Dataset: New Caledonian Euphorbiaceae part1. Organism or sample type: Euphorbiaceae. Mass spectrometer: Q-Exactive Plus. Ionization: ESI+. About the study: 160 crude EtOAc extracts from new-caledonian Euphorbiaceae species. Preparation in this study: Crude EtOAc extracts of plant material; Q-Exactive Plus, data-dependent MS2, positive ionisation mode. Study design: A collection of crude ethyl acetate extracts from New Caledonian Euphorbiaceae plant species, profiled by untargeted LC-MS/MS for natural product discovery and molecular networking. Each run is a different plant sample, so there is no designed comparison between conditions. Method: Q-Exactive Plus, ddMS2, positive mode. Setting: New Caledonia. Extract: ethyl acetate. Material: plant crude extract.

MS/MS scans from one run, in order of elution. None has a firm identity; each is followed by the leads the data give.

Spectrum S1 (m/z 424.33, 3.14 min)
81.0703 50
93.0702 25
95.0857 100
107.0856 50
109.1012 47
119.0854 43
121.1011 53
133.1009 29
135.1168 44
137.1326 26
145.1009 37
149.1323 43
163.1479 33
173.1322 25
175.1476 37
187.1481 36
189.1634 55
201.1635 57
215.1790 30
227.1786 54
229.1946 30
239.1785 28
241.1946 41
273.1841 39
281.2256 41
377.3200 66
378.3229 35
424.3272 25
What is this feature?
Tentative composition C29H43O2+. The selected precursor is its M+1 isotope peak. Estimated probability 0.80.

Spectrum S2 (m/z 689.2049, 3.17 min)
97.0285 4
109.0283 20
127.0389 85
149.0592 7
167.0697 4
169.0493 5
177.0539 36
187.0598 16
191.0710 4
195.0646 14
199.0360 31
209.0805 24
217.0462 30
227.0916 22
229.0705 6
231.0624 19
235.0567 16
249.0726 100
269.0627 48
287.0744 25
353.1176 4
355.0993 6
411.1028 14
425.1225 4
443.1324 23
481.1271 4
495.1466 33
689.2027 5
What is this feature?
No confident match or formula.

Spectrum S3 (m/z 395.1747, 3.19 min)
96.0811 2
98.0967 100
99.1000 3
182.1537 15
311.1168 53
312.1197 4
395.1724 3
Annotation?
Small ions: 98.0967 C6H12N+.

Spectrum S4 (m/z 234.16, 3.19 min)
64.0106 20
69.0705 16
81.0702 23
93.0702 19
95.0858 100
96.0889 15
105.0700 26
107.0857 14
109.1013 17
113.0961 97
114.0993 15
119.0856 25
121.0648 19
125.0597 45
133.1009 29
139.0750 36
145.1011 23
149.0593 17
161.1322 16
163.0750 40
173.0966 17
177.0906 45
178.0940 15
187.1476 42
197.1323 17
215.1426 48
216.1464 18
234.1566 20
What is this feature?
Small ions: 161.1322 C12H17+, 145.1011 C11H13+, 119.0856 C9H11+, 109.1013 C8H13+, 107.0857 C8H11+, 105.0700 C8H9+, 95.0858 C7H11+, 93.0702 C7H9+, 81.0702 C6H9+, 69.0705 C5H9+.

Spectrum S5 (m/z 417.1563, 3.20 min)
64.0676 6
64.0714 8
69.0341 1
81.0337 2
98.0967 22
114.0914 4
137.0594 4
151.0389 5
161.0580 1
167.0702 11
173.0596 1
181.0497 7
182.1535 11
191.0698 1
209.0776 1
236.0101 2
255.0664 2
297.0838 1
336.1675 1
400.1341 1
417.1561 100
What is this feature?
Small ions: 98.0967 C6H12N+, 81.0337 C5H5O+.

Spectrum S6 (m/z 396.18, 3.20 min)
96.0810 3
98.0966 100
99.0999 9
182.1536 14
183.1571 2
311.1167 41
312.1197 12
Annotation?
Tentatively CC(C)CC(=O)N1CCCC(COc2cccc3c2C(N)=NS(=O)(=O)N3)C1 (C18H26N4O4S, [M+H]+). The selected precursor is its M+1 isotope peak. Estimated probability 0.63.

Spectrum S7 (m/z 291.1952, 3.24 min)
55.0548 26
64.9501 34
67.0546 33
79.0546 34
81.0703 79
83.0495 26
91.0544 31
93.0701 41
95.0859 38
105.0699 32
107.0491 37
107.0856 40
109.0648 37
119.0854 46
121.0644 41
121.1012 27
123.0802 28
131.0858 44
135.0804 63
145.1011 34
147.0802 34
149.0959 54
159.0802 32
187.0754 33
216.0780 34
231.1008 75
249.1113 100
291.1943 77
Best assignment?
Small ions: 145.1011 C11H13+, 131.0858 C10H11+, 119.0854 C9H11+, 107.0856 C8H11+, 105.0699 C8H9+, 95.0859 C7H11+, 93.0701 C7H9+, 91.0544 C7H7+, 83.0495 C5H7O+, 81.0703 C6H9+, 79.0546 C6H7+, 67.0546 C5H7+, 55.0548 C4H7+. Often a marker: 91.0544 (benzyl or tropylium); isomers are possible.

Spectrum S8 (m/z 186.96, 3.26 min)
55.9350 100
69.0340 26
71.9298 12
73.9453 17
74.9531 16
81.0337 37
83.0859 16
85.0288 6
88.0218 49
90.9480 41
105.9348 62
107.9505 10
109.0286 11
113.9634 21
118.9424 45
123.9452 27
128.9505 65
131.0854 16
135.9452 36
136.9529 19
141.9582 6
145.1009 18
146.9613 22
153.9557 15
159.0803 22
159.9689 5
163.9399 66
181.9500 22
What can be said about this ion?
Likely inorganic or metal-containing ion. Estimated probability 0.80.
